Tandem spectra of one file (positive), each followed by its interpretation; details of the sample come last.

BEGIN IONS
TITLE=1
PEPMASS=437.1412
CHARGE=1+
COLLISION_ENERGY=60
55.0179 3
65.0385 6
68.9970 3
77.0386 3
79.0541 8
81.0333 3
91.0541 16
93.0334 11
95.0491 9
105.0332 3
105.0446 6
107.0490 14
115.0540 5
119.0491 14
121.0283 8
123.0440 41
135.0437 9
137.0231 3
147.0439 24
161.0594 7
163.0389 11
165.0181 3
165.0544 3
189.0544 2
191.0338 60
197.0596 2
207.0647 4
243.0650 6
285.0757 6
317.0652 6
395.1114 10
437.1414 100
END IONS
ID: Formula candidates: C17H21N6O8+ (score 0.55, explains 95%); C19H26NaO10+ (score 0.40, explains 88%). If right, neutral C17H20N6O8, [M+H]+. Under C17H21N6O8+: fragment formulas: 207.0647 C11H11O4+, 197.0596 C13H9O2+, 191.0338 C10H7O4+, 189.0544 C11H9O3+, 165.0544 C9H9O3+, 165.0181 C8H5O4+, 163.0389 C9H7O3+, 161.0594 C10H9O2+, 147.0439 C9H7O2+, 137.0231 C7H5O3+, 135.0437 C8H7O2+, 123.0440 C7H7O2+, 121.0283 C7H5O2+, 119.0491 C8H7O+, 115.0540 C9H7+, 107.0490 C7H7O+, 105.0446 C6H5N2+, 105.0332 C7H5O+, 95.0491 C6H7O+, 93.0334 C6H5O+, 91.0541 C7H7+, 81.0333 C5H5O+, 79.0541 C6H7+, 77.0386 C6H5+, 68.9970 C3HO2+, 65.0385 C5H5+, 55.0179 C3H3O+. Retention time: 336 s.

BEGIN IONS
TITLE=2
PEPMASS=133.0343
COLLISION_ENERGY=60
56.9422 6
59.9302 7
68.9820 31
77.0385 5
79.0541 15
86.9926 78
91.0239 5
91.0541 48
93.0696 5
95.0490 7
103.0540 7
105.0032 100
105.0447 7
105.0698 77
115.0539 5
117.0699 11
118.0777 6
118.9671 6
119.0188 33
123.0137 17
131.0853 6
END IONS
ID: Reads as magnesium adduct ion (MgC3H9O4+). Retention time: 337 s.

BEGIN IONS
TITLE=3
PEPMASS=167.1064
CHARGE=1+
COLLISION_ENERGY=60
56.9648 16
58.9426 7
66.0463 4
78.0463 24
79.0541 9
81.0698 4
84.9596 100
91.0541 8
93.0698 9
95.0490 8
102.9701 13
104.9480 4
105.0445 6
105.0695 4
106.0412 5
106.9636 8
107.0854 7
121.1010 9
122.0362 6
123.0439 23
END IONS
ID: Ion formula probably C10H15O2+. Some main peaks are unassigned, so the spectrum may be mixed. The spectrum may be mixed. Retention time: 337 s.

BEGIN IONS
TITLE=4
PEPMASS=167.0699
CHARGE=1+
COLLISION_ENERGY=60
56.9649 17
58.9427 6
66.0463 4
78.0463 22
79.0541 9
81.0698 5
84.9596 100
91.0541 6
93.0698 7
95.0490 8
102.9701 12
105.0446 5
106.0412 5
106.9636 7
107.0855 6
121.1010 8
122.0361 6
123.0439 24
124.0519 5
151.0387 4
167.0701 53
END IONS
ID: Composition C9H11O3+; not identified further. Some main peaks are unassigned, so the spectrum may be mixed. The spectrum may be mixed. Retention time: 337 s.

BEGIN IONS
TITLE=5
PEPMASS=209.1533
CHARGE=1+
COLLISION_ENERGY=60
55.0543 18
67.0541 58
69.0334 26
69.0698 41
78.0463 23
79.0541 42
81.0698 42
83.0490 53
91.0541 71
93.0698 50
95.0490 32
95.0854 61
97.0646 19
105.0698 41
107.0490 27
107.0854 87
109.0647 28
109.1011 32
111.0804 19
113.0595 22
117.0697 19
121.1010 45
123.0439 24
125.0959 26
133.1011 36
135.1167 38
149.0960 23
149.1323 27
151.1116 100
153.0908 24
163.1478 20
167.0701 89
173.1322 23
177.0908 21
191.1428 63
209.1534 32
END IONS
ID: Ion C13H21O2+, likely [M+H]+ of C13H20O2; structure open. Retention time: 337 s.
Peak assignments: 55.0543 C4H7+ | 67.0541 C5H7+ | 69.0334 C4H5O+ | 69.0698 C5H9+ | 78.0463 C6H6+• | 79.0541 C6H7+ | 81.0698 C6H9+ | 83.0490 C5H7O+ | 91.0541 C7H7+ | 93.0698 C7H9+ | 95.0490 C6H7O+ | 95.0854 C7H11+ | 97.0646 C6H9O+ | 105.0698 C8H9+ | 107.0490 C7H7O+ | 107.0854 C8H11+ | 109.0647 C7H9O+ | 109.1011 C8H13+ | 111.0804 C7H11O+ (C6H10O lost) | 113.0595 C6H9O2+ (C7H12 lost) | 121.1010 C9H13+ (C4H8O2 lost) | 123.0439 C7H7O2+ (C6H14 lost) | 125.0959 C8H13O+ (C5H8O lost) | 133.1011 C10H13+ (C3H8O2 lost) | 135.1167 C10H15+ (C3H6O2 lost) | 149.0960 C10H13O+ (C3H8O lost) | 149.1323 C11H17+ (C2H4O2 lost) | 151.1116 C10H15O+ (C3H6O lost) | 153.0908 C9H13O2+ (C4H8 lost) | 163.1478 C12H19+ (CH2O2 lost) | 173.1322 C13H17+ (2 H2O lost) | 191.1428 C13H19O+ (H2O lost) | 209.1534 precursor
Chance of each structure for C13H20O2 [M+H]+: 0.41 CC(=O)C=CC12OC1(C)CCCC2(C)C | 0.07 3,3,5-trimethyl-4-[(E)-3-oxobut-1-enyl]cyclohexan-1-one, CC(=O)C=CC1C(C)CC(=O)CC1(C)C | 0.52 something else

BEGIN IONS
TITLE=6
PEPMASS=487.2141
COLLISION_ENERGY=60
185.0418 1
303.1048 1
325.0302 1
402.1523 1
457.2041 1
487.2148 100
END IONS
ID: Ion formula probably C21H36NaO11+. Retention time: 337 s.
Peak assignments: 185.0418 C6H10NaO5+ | 303.1048 C11H20NaO8+ | 457.2041 C20H34NaO10+ (CH2O lost) | 487.2148 precursor

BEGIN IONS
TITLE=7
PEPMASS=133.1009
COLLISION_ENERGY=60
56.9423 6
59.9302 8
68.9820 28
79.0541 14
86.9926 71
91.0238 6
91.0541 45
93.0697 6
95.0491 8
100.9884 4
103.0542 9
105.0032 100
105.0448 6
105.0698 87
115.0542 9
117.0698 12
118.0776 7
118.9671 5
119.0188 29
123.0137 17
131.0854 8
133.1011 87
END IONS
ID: Composition C10H13+; not identified further. This scan alone may not settle the call. Some main peaks are unassigned, so the spectrum may be mixed. The spectrum may be mixed. Retention time: 338 s.

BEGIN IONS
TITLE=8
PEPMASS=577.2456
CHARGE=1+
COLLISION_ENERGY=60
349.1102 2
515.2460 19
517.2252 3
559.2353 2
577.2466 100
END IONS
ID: Neutral losses: H2O to 559.2353, C2H4O2 to 517.2252. Retention time: 339 s.

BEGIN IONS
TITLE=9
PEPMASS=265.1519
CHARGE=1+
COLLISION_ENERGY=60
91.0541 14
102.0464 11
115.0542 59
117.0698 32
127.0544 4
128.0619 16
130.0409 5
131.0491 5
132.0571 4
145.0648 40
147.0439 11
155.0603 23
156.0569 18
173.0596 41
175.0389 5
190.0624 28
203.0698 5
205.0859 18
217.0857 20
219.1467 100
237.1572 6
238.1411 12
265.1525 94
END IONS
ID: Ion C12H22N2NaO3+, likely [M+Na]+ of C12H22N2O3; structure open. This ion alone may not settle the call. Retention time: 340 s.
Peak assignments: 91.0541 C7H7+ | 102.0464 C8H6+• | 115.0542 C9H7+ | 117.0698 C9H9+ | 127.0544 C10H7+ | 128.0619 C10H8+• | 131.0491 C9H7O+ | 145.0648 C10H9O+ | 219.1467 C11H20N2NaO+ (CH2O2 lost) | 237.1572 C11H22N2NaO2+ (CO lost) | 238.1411 C11H21NNaO3+ (HCN lost) | 265.1525 precursor

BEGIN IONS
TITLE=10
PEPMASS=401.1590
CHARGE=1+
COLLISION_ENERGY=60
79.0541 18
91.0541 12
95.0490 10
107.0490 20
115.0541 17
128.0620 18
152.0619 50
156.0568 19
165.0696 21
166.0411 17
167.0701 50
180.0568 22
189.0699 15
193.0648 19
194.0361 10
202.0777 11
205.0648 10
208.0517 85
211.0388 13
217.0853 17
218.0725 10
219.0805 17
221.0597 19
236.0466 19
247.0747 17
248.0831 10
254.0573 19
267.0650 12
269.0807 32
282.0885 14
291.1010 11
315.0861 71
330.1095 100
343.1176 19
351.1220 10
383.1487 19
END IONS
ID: Likely syringaresinol, COc1cc(C2OCC3C(c4cc(OC)c(O)c(OC)c4)OCC23)cc(OC)c1O or a close isomer (C22H26O8, [M+H-H2O]+). Retention time: 341 s.
Peak assignments: 79.0541 C6H7+ | 91.0541 C7H7+ | 95.0490 C6H7O+ | 107.0490 C7H7O+ | 115.0541 C9H7+ | 128.0620 C10H8+• | 152.0619 C12H8+• | 156.0568 C11H8O+• | 165.0696 C13H9+ | 167.0701 C9H11O3+ | 180.0568 C13H8O+• | 189.0699 C15H9+ | 193.0648 C14H9O+ | 202.0777 C16H10+• | 205.0648 C15H9O+ | 208.0517 C14H8O2+• | 211.0388 C13H7O3+ | 217.0853 C13H13O3+ | 218.0725 C16H10O+• | 219.0805 C16H11O+ | 221.0597 C15H9O2+ | 236.0466 C15H8O3+• | 248.0831 C17H12O2+• | 254.0573 C15H10O4+• | 267.0650 C16H11O4+ | 269.0807 C16H13O4+ | 282.0885 C17H14O4+• | 291.1010 C19H15O3+ | 315.0861 C17H15O6+ (C5H10O lost) | 330.1095 C18H18O6+• | 343.1176 C19H19O6+ (C3H6O lost) | 351.1220 C21H19O5+ (CH6O2 lost) | 383.1487 C22H23O6+ (H2O lost)
Chance of each structure: 0.29 syringaresinol, COc1cc(C2OCC3C(c4cc(OC)c(O)c(OC)c4)OCC23)cc(OC)c1O as [M+H-H2O]+ | 0.04 COc1cc(-c2oc(-c3cc(OC)c(O)c(OC)c3)c(C)c2C)cc(OC)c1O as [M+H]+ | 0.67 something else

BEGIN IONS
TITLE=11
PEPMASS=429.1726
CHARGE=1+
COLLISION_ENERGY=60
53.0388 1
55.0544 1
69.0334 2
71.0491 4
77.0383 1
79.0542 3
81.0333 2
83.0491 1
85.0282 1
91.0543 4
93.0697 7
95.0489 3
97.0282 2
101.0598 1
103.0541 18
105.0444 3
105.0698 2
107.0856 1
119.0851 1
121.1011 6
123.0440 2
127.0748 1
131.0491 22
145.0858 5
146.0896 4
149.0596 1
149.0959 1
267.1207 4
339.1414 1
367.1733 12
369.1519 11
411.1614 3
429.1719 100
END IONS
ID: Formula candidates: C18H30NaO10+ (score 0.42, explains 92%); C24H29O5S+ (score 0.39, explains 92%). Neutral losses: H2O to 411.1614, C2H4O2 to 369.1519, C6H10O5 to 267.1207. Small ions: 149.0959 C10H13O+, 145.0858 C7H13O3+, 123.0440 C7H7O2+, 121.1011 C9H13+, 119.0851 C9H11+, 107.0856 C8H11+, 105.0698 C8H9+, 105.0444 C6H5N2+, 103.0541 C8H7+, 97.0282 C5H5O2+, 95.0489 C6H7O+, 93.0697 C7H9+, 91.0543 C7H7+, 85.0282 C4H5O2+, 83.0491 C5H7O+, 81.0333 C5H5O+, 79.0542 C6H7+, 77.0383 C6H5+, 71.0491 C4H7O+, 69.0334 C4H5O+, 55.0544 C4H7+. Retention time: 342 s.

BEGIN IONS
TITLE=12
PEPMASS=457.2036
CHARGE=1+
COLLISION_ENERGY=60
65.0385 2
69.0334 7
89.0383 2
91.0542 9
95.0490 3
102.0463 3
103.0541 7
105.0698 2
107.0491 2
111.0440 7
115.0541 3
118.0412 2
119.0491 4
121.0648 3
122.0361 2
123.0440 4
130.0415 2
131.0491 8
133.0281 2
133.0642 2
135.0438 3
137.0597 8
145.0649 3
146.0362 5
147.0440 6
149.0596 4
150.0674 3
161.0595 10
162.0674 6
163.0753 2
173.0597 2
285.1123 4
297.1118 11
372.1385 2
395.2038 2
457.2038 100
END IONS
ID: Formula candidates: C20H34NaO10+ (score 0.44, explains 93%); C26H33O5S+ (score 0.28, explains 100%). Small ions: 137.0597 C8H9O2+, 133.0642 C9H9O+, 123.0440 C7H7O2+, 121.0648 C8H9O+, 115.0541 C9H7+, 111.0440 C6H7O2+, 107.0491 C7H7O+, 105.0698 C8H9+, 103.0541 C8H7+, 95.0490 C6H7O+, 91.0542 C7H7+, 89.0383 C7H5+, 69.0334 C4H5O+, 65.0385 C5H5+. Retention time: 342 s.

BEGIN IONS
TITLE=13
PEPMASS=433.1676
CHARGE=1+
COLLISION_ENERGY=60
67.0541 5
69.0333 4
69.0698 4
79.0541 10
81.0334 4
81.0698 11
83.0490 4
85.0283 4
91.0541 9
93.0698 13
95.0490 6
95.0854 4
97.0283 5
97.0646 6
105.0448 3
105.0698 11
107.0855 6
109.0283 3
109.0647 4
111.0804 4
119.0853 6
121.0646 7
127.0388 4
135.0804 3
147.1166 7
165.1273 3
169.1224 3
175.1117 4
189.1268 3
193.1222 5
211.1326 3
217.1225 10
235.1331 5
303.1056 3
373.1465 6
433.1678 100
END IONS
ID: Ion formula probably C17H30NaO11+. Retention time: 343 s.
Peak assignments: 67.0541 C5H7+ | 69.0333 C4H5O+ | 69.0698 C5H9+ | 79.0541 C6H7+ | 81.0334 C5H5O+ | 81.0698 C6H9+ | 83.0490 C5H7O+ | 85.0283 C4H5O2+ | 91.0541 C7H7+ | 93.0698 C7H9+ | 95.0490 C6H7O+ | 95.0854 C7H11+ | 97.0283 C5H5O2+ | 97.0646 C6H9O+ | 105.0698 C8H9+ | 107.0855 C8H11+ | 109.0283 C6H5O2+ | 109.0647 C7H9O+ | 111.0804 C7H11O+ | 119.0853 C9H11+ | 121.0646 C8H9O+ | 127.0388 C6H7O3+ | 135.0804 C9H11O+ | 147.1166 C11H15+ | 165.1273 C11H17O+ | 169.1224 C10H17O2+ | 175.1117 C12H15O+ | 189.1268 C13H17O+ | 193.1222 C12H17O2+ | 211.1326 C12H19O3+ | 217.1225 C14H17O2+ | 235.1331 C14H19O3+ | 303.1056 C11H20NaO8+ | 373.1465 C15H26NaO9+ (C2H4O2 lost) | 433.1678 precursor

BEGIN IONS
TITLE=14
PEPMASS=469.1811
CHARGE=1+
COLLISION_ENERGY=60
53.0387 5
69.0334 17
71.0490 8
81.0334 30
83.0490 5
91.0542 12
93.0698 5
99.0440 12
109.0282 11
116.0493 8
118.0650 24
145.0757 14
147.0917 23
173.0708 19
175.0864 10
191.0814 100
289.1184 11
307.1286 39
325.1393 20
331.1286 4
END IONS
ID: Ion formula probably C21H29N2O10+. Retention time: 343 s.
Peak assignments: 53.0387 C4H5+ | 69.0334 C4H5O+ | 71.0490 C4H7O+ | 81.0334 C5H5O+ | 83.0490 C5H7O+ | 91.0542 C7H7+ | 93.0698 C7H9+ | 99.0440 C5H7O2+ | 109.0282 C6H5O2+ | 116.0493 C8H6N+ | 118.0650 C8H8N+ | 145.0757 C9H9N2+ | 147.0917 C9H11N2+ | 173.0708 C10H9N2O+ | 175.0864 C10H11N2O+ | 191.0814 C10H11N2O2+ | 289.1184 C15H17N2O4+ | 307.1286 C15H19N2O5+ | 325.1393 C15H21N2O6+ | 331.1286 C17H19N2O5+

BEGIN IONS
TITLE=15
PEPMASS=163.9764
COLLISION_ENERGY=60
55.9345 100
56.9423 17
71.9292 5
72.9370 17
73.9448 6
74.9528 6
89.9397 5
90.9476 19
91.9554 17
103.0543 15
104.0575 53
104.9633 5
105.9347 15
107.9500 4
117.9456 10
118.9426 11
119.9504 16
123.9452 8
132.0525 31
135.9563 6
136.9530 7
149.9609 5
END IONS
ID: Likely inorganic or metal-containing ion. Retention time: 344 s.

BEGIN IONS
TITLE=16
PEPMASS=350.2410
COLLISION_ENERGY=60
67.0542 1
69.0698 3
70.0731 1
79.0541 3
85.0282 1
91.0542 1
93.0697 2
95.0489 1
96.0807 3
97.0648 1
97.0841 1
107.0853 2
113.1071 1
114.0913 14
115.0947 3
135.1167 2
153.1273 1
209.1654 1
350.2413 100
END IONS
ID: Ion C17H33N3NaO3+, likely [M+Na]+ of C17H33N3O3; structure open. This ion alone may not settle the call. Retention time: 345 s.
Peak assignments: 67.0542 C5H7+ | 69.0698 C5H9+ | 79.0541 C6H7+ | 85.0282 C4H5O2+ | 91.0542 C7H7+ | 93.0697 C7H9+ | 95.0489 C6H7O+ | 96.0807 C6H10N+ | 97.0648 C6H9O+ | 107.0853 C8H11+ | 113.1071 C6H13N2+ | 114.0913 C6H12NO+ | 135.1167 C10H15+ | 153.1273 C10H17O+ | 209.1654 C12H21N2O+ | 350.2413 precursor

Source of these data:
Acquired on: Thermo Q Exactive Orbitrap
Sample: method: positive mode; run type: pooled QC; chromatography: Reversed phase; ACQUITY UPLC BEH C18 (100 x 2.1mm,1.7um); material: Plant
Project: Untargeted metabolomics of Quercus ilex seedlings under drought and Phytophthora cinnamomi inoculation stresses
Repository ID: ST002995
